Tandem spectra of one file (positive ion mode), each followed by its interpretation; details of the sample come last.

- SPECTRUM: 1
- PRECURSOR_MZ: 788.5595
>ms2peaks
• 114.0896 -> 19
• 142.0848 -> 39
• 185.1650 -> 48 <C10H21N2O+>
• 196.1328 -> 93 <C11H18NO2+>
• 197.1350 -> 15
• 213.1592 -> 138 <C11H21N2O2+>
• 214.1626 -> 18
• 227.1732 -> 27
• 326.2436 -> 999
• 327.2469 -> 165
• 328.2485 -> 16
• 439.3273 -> 746
• 440.3306 -> 161
• 441.3344 -> 29
• 651.4789 -> 52
• 652.4815 -> 15
//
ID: Tentative composition C42H74N7O7+. Likely class: Carboxylic acids and derivatives. Elutes at 425 s.

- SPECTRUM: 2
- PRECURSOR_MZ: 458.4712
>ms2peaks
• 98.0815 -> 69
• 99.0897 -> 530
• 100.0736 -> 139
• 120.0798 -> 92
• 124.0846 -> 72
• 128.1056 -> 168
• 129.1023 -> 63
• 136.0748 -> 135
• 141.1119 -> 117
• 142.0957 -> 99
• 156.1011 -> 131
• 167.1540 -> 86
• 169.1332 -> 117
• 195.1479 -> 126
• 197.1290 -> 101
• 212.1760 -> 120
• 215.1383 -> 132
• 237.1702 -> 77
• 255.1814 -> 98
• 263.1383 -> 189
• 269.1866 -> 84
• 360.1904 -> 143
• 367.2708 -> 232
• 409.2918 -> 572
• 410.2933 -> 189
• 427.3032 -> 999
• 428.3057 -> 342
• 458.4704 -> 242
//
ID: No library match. Formula: undetermined. Small ions: 167.1540 C10H19N2+, 99.0897 C5H11N2+. Elutes at 290 s.

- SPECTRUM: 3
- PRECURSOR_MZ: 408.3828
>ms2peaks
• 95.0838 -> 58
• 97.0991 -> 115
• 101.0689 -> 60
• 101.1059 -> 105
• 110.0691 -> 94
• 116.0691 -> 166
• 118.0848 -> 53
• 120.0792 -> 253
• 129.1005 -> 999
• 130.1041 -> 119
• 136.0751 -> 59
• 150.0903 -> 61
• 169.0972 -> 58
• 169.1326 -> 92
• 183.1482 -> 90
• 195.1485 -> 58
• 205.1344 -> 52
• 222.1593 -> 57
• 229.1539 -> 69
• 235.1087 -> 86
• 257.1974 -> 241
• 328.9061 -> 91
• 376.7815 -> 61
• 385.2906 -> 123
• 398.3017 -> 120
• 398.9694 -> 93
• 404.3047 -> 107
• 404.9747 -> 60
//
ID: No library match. Formula: undetermined. Small ions: 118.0848 C5H12NO2+, 116.0691 C5H10NO2+, 101.1059 C5H13N2+, 101.0689 C4H9N2O+, 97.0991 C7H13+. Elutes at 296 s.

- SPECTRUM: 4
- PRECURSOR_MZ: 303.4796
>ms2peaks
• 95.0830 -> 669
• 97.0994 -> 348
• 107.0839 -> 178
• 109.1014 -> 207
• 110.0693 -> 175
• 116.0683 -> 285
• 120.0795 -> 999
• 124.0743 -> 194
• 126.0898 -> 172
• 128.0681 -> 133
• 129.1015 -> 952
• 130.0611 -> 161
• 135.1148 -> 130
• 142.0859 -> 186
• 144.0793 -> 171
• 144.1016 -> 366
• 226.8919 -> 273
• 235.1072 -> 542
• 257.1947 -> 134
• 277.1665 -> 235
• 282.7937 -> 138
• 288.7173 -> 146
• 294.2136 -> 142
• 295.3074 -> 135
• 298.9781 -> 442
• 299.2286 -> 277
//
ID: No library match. Formula: undetermined. Small ions: 97.0994 C7H13+. Elutes at 301 s.

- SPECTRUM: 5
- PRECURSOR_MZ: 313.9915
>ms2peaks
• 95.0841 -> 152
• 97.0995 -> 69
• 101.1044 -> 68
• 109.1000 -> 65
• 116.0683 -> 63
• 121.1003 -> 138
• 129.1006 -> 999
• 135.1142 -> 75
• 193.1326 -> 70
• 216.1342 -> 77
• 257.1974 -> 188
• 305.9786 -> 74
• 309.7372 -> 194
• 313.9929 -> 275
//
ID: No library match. Formula: undetermined. Small ions: 97.0995 C7H13+. Elutes at 370 s.

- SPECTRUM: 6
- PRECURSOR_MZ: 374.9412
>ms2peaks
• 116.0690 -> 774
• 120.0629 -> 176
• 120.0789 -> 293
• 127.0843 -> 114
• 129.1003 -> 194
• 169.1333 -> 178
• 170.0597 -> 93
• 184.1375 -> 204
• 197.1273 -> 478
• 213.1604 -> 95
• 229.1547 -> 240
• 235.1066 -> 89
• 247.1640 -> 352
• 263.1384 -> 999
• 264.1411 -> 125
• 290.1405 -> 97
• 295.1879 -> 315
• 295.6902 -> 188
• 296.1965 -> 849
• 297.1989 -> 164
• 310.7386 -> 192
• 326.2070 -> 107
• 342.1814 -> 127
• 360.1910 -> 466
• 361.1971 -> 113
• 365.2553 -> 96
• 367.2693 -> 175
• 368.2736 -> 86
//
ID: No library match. Formula: undetermined. Small ions: 120.0629 C4H10NO3+, 116.0690 C5H10NO2+. Elutes at 350 s.

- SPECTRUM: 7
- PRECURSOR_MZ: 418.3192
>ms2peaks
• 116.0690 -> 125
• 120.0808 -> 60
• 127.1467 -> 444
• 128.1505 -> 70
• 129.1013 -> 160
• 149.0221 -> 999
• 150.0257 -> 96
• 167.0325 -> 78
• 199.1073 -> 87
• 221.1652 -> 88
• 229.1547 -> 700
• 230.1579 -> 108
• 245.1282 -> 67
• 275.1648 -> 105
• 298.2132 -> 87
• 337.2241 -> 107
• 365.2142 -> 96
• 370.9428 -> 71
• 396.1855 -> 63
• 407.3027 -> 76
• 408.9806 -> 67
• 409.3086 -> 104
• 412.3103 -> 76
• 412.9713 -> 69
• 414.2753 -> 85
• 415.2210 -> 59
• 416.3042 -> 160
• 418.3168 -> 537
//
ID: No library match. Formula: undetermined. Small ions: 127.1467 C9H19+, 116.0690 C5H10NO2+. Elutes at 371 s.

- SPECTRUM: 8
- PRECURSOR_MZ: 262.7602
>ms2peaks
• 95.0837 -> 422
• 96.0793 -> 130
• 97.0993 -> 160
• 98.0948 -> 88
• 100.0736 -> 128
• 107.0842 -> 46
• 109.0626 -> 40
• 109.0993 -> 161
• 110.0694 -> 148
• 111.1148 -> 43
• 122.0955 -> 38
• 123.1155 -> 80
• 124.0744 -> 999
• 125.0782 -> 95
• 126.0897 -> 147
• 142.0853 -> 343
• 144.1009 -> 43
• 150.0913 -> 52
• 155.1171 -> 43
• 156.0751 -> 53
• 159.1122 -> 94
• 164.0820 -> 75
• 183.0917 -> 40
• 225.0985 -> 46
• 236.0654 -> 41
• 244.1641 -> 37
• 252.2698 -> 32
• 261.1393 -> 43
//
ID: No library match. Formula: undetermined. Elutes at 280 s.

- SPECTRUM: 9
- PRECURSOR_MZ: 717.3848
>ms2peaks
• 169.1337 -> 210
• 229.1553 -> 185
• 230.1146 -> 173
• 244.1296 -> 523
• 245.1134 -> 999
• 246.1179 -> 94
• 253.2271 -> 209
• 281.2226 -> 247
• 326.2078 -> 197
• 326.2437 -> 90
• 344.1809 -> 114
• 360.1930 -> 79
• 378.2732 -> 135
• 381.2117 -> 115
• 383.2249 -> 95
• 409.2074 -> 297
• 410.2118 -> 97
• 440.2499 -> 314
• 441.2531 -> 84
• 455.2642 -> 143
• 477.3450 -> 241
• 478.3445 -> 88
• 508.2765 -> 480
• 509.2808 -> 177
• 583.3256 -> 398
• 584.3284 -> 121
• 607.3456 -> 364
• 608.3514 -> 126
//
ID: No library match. Formula: undetermined. Small ions: 169.1337 C9H17N2O+. Elutes at 390 s.

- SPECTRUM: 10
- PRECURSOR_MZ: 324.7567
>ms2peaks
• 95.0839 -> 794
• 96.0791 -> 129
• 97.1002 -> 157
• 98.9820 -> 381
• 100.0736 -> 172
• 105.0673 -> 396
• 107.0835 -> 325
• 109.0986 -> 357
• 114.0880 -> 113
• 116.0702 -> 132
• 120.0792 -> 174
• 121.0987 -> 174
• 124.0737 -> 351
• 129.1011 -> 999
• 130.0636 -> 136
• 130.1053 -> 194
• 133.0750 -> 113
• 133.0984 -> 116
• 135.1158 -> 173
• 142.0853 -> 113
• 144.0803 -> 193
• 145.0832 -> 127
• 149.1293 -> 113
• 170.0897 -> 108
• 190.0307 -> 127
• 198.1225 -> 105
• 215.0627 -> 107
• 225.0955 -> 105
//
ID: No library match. Formula: undetermined. Small ions: 116.0702 C5H10NO2+, 97.1002 C7H13+. Elutes at 378 s.

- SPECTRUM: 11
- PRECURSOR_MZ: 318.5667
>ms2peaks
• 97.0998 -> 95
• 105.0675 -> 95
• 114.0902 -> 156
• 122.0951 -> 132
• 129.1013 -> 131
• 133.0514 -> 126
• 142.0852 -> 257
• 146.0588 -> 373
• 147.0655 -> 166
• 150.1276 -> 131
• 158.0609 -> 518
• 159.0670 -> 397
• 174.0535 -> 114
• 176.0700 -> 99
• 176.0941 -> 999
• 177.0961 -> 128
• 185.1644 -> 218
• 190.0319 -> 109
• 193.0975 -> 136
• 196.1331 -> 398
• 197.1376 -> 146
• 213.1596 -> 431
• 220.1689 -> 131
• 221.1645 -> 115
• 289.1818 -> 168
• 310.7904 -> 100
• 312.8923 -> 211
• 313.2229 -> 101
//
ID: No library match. Formula: undetermined. Small ions: 97.0998 C7H13+. Elutes at 426 s.

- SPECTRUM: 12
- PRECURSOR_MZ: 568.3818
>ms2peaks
• 103.0712 -> 32
• 116.0689 -> 106 <C5H10NO2+>
• 120.0788 -> 337
• 129.1019 -> 45 <C6H13N2O+>
• 159.0904 -> 33 <C10H11N2+>
• 168.1041 -> 47
• 173.0931 -> 34
• 199.1435 -> 49
• 213.1068 -> 37
• 213.1594 -> 35
• 215.1414 -> 43 <C15H19O+>
• 227.1002 -> 30
• 229.1553 -> 95
• 237.1206 -> 118
• 259.1438 -> 35
• 268.1514 -> 53
• 296.1441 -> 44 <C14H19N5NaO+>
• 312.2251 -> 58
• 315.1660 -> 41
• 317.1248 -> 153 <C15H17N4O4+>
• 355.1854 -> 35
• 356.2294 -> 34
• 384.1956 -> 34 <C18H27N5NaO3+>
• 402.1887 -> 43
• 411.2957 -> 76
• 434.3969 -> 35
• 566.4901 -> 161
• 568.3829 -> 999 <C30H51N5NaO4+ (precursor)>
//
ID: Ion C30H51N5NaO4+, likely [M+Na]+ of C30H51N5O4; structure open. This ion alone may not settle the call. Elutes at 421 s.

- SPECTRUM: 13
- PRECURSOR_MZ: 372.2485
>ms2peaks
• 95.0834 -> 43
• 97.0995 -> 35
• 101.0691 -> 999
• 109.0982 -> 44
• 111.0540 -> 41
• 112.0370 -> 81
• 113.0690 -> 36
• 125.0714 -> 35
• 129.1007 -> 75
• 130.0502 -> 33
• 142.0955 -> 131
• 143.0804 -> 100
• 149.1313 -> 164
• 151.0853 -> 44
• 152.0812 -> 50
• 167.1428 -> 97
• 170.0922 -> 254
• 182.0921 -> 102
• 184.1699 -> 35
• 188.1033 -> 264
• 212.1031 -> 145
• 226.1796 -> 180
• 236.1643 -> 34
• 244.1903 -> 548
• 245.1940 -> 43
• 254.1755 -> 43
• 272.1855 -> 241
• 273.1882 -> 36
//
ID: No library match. Ranked ion formulas (unconfirmed): C18H34N3O5+ 0.13. Small ions: 101.0691 C4H9N2O+. Elutes at 407 s.

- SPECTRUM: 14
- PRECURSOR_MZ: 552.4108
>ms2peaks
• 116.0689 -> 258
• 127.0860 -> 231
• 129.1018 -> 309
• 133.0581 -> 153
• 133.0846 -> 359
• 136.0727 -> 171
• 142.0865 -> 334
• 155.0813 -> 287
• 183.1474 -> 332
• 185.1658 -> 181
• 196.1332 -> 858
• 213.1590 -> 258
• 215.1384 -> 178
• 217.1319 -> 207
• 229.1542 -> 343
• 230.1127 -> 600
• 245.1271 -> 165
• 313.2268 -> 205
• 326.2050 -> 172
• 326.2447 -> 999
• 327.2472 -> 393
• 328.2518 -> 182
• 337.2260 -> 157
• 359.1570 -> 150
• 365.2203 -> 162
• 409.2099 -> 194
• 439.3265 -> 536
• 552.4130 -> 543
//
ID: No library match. Formula: undetermined. Small ions: 142.0865 C7H12NO2+, 116.0689 C5H10NO2+. Elutes at 413 s.

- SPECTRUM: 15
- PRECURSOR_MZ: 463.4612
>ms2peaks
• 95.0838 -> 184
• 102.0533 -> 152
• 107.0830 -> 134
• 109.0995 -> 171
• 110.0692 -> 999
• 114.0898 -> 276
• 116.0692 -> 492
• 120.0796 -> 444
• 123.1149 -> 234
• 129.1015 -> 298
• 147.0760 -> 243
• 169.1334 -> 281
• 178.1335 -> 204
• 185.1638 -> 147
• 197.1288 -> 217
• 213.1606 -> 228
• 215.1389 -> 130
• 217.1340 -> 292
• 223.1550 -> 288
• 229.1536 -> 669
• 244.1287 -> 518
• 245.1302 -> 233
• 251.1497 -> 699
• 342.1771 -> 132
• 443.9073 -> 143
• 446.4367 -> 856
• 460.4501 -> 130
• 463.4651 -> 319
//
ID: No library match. Formula: undetermined. Small ions: 116.0692 C5H10NO2+, 102.0533 C4H8NO2+. Elutes at 332 s.

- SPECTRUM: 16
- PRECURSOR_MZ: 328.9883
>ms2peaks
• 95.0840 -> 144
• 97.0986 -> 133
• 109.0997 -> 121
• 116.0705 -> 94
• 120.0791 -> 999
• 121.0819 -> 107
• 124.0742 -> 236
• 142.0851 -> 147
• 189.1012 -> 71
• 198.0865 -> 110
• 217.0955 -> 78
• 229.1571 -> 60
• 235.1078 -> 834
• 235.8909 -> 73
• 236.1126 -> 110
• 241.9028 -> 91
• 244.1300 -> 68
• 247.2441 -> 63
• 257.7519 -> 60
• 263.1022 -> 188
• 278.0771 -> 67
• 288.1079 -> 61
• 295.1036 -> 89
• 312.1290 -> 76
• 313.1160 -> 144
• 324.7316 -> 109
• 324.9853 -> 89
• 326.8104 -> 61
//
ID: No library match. Formula: undetermined. Small ions: 116.0705 C5H10NO2+, 97.0986 C7H13+. Elutes at 306 s.

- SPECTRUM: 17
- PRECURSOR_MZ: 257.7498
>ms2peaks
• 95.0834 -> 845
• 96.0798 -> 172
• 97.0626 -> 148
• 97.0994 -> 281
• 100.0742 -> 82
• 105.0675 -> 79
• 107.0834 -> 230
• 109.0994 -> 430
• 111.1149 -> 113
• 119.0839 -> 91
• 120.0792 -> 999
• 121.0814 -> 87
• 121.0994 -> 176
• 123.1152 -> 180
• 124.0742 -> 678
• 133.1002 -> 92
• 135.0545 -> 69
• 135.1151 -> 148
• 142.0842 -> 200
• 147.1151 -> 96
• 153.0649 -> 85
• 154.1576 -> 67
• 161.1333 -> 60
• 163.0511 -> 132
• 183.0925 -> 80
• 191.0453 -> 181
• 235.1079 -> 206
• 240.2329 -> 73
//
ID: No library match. Formula: undetermined. Elutes at 308 s.

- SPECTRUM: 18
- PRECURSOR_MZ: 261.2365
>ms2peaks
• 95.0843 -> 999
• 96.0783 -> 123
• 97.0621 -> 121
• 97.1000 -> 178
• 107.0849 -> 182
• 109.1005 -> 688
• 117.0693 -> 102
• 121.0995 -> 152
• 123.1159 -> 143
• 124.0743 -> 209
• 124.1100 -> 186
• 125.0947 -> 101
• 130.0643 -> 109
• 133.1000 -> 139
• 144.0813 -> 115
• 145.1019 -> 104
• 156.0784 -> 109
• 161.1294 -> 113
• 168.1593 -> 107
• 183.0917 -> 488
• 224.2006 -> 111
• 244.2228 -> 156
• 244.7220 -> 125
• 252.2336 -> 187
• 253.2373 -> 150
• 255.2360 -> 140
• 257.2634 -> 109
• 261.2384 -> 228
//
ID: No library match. Formula: undetermined. Elutes at 403 s.

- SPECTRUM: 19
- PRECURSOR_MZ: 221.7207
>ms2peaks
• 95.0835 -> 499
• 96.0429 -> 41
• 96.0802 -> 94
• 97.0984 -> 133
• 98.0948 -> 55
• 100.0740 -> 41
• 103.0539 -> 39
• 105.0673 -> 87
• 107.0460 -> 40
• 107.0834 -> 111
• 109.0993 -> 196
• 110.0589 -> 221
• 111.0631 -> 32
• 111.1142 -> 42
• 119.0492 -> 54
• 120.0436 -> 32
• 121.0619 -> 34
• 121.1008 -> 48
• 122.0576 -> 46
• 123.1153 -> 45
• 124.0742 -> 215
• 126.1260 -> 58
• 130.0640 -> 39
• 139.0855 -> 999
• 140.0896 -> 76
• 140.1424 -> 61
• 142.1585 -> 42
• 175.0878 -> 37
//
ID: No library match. Formula: undetermined. Elutes at 295 s.

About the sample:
Sample origin: Xenorhabdus
Instrument: impact
Preparation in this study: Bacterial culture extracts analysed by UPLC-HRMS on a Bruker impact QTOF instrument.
Project: Xenorhabdus Photorhabdus GoetheUni
